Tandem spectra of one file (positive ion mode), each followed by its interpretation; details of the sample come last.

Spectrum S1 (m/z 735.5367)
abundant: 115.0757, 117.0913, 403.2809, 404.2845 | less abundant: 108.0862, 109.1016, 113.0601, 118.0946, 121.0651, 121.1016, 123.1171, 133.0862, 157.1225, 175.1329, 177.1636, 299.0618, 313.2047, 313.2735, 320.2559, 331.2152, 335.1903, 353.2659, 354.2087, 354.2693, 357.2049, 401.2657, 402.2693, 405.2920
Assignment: By mass alone: 123.1171 C9H15+, 121.1016 C9H13+, 121.0651 C8H9O+, 117.0913 C6H13O2+, 115.0757 C6H11O2+, 113.0601 C6H9O2+, 109.1016 C8H13+. Formula: undetermined. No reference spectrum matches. Retention time: 35.5 min.

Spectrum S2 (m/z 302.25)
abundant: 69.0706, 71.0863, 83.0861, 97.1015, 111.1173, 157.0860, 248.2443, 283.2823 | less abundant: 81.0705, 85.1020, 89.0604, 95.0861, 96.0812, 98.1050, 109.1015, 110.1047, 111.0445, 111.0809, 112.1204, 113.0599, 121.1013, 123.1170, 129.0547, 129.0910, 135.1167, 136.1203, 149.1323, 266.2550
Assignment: By mass alone: 123.1170 C9H15+, 111.1173 C8H15+, 111.0809 C7H11O+, 109.1015 C8H13+, 97.1015 C7H13+, 96.0812 C6H10N+, 95.0861 C7H11+, 89.0604 C4H9O2+, 85.1020 C6H13+, 83.0861 C6H11+, 81.0705 C6H9+, 71.0863 C5H11+, 69.0706 C5H9+. Commonly read as 89.0604 (polyethylene glycol unit), though other structures fit. Formula: undetermined. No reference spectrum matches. Retention time: 35.5 min.

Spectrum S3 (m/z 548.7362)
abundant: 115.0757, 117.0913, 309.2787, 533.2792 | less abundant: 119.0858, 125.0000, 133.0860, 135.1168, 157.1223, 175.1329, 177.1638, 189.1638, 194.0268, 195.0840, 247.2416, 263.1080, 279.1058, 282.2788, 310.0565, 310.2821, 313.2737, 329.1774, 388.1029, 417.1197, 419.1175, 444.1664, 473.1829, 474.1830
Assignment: By mass alone: 119.0858 C9H11+, 117.0913 C6H13O2+, 115.0757 C6H11O2+. Formula: undetermined. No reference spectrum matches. Retention time: 35.6 min.

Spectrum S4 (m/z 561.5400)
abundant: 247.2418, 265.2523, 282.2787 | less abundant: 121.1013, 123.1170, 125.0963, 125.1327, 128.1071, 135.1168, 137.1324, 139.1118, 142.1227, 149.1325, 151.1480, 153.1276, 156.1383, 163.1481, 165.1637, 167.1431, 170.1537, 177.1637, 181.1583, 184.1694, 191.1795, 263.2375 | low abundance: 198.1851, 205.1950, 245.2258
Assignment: By mass alone: 135.1168 C10H15+, 125.1327 C9H17+, 125.0963 C8H13O+, 123.1170 C9H15+, 121.1013 C9H13+. Formula: undetermined. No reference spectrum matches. Retention time: 35.4 min.

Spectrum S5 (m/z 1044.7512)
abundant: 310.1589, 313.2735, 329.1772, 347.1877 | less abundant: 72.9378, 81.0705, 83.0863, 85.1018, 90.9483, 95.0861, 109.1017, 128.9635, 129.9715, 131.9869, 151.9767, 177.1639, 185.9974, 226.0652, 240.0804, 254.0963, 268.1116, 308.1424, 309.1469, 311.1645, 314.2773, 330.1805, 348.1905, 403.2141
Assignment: By mass alone: 109.1017 C8H13+, 95.0861 C7H11+, 85.1018 C6H13+, 83.0863 C6H11+, 81.0705 C6H9+. Formula: undetermined. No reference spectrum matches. Retention time: 35.5 min.

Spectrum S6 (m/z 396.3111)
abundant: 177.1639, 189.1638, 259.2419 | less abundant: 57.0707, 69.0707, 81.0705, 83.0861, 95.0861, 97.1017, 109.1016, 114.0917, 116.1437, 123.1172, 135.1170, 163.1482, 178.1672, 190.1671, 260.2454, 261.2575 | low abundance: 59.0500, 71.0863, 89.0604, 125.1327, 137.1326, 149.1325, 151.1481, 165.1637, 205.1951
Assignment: By mass alone: 135.1170 C10H15+, 123.1172 C9H15+, 116.1437 C7H18N+, 114.0917 C6H12NO+, 109.1016 C8H13+, 97.1017 C7H13+, 95.0861 C7H11+, 83.0861 C6H11+, 81.0705 C6H9+, 69.0707 C5H9+. Formula: undetermined. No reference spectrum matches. Retention time: 35.5 min.

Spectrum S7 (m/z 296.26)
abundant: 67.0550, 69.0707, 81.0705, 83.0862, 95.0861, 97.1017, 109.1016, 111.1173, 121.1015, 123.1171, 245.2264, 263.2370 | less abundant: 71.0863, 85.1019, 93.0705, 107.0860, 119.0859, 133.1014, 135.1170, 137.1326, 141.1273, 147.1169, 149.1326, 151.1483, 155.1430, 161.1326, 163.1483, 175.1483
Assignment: By mass alone: 163.1483 C12H19+, 151.1483 C11H19+, 149.1326 C11H17+, 137.1326 C10H17+, 135.1170 C10H15+, 123.1171 C9H15+, 121.1015 C9H13+, 111.1173 C8H15+, 109.1016 C8H13+, 107.0860 C8H11+, 97.1017 C7H13+, 95.0861 C7H11+, 93.0705 C7H9+, 85.1019 C6H13+, 83.0862 C6H11+, 81.0705 C6H9+, 71.0863 C5H11+, 69.0707 C5H9+, 67.0550 C5H7+. Formula: undetermined. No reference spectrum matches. Retention time: 35.5 min.

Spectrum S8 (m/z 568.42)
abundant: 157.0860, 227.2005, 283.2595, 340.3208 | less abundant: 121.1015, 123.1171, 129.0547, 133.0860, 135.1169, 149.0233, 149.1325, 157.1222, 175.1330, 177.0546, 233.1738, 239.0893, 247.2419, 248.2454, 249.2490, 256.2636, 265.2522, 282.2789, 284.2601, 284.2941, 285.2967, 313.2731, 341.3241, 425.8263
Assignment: By mass alone: 149.1325 C11H17+, 135.1169 C10H15+, 123.1171 C9H15+, 121.1015 C9H13+. Formula: undetermined. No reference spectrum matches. Retention time: 35.6 min.

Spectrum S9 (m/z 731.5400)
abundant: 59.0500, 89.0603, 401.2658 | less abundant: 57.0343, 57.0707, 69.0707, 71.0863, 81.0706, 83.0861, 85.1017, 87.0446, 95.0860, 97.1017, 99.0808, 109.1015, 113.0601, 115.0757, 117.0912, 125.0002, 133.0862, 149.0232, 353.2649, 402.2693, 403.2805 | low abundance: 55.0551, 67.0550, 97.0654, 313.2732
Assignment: By mass alone: 117.0912 C6H13O2+, 115.0757 C6H11O2+, 113.0601 C6H9O2+, 109.1015 C8H13+, 99.0808 C6H11O+, 97.1017 C7H13+, 95.0860 C7H11+, 89.0603 C4H9O2+, 87.0446 C4H7O2+, 85.1017 C6H13+, 83.0861 C6H11+, 81.0706 C6H9+, 71.0863 C5H11+, 69.0707 C5H9+, 59.0500 C3H7O+, 57.0707 C4H9+, 57.0343 C3H5O+. Commonly read as 89.0603 (polyethylene glycol unit), though other structures fit. Formula: undetermined. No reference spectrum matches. Retention time: 35.4 min.

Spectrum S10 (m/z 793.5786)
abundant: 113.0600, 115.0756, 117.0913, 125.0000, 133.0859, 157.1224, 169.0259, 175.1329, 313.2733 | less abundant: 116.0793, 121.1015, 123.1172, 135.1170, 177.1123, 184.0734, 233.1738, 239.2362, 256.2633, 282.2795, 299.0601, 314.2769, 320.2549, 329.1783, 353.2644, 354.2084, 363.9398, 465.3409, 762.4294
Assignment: By mass alone: 135.1170 C10H15+, 123.1172 C9H15+, 121.1015 C9H13+, 117.0913 C6H13O2+, 115.0756 C6H11O2+, 113.0600 C6H9O2+. Formula: undetermined. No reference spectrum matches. Retention time: 35.5 min.

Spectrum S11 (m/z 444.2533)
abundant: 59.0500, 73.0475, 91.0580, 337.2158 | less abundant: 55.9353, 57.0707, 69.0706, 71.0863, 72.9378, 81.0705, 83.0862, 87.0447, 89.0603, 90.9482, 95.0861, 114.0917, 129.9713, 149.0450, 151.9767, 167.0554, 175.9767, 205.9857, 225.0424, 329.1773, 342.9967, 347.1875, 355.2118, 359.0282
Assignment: By mass alone: 149.0450 C5H9O5+, 114.0917 C6H12NO+, 95.0861 C7H11+, 89.0603 C4H9O2+, 87.0447 C4H7O2+, 83.0862 C6H11+, 81.0705 C6H9+, 71.0863 C5H11+, 69.0706 C5H9+, 59.0500 C3H7O+, 57.0707 C4H9+. Formula: undetermined. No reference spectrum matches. Retention time: 35.5 min.

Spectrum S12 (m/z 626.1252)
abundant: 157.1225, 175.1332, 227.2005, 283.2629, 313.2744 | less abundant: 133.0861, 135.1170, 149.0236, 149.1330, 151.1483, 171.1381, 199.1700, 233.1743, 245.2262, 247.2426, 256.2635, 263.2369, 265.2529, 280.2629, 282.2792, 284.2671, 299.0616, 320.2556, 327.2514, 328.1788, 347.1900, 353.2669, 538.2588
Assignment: By mass alone: 151.1483 C11H19+, 149.1330 C11H17+, 135.1170 C10H15+. Formula: undetermined. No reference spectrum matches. Retention time: 35.6 min.

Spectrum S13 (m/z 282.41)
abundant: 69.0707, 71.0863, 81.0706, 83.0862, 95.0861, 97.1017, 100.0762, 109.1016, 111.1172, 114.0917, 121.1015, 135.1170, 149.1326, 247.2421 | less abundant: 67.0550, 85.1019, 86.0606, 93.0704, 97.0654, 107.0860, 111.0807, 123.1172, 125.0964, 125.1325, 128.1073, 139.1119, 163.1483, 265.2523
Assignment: By mass alone: 81.0706 C6H9+, 71.0863 C5H11+, 69.0707 C5H9+, 67.0550 C5H7+. Formula: undetermined. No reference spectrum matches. Retention time: 35.5 min.

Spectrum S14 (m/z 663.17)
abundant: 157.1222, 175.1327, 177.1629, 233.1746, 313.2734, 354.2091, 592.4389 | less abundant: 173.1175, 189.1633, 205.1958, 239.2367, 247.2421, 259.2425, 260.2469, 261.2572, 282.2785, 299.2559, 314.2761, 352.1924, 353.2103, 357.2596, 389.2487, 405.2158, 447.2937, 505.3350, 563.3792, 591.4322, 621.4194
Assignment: Formula: undetermined. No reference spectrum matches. Retention time: 35.4 min.

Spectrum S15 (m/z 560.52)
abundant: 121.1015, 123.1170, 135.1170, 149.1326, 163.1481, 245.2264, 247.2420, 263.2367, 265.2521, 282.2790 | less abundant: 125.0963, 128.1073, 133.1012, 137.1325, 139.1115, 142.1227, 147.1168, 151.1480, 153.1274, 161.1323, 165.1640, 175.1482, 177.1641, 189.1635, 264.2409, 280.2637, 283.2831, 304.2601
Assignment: By mass alone: 165.1640 C12H21+, 149.1326 C11H17+, 135.1170 C10H15+, 128.1073 C7H14NO+, 125.0963 C8H13O+, 123.1170 C9H15+, 121.1015 C9H13+. Formula: undetermined. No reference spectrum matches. Retention time: 35.5 min.

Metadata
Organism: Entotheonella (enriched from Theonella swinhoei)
Mass spectrometer: Q Exactive
Data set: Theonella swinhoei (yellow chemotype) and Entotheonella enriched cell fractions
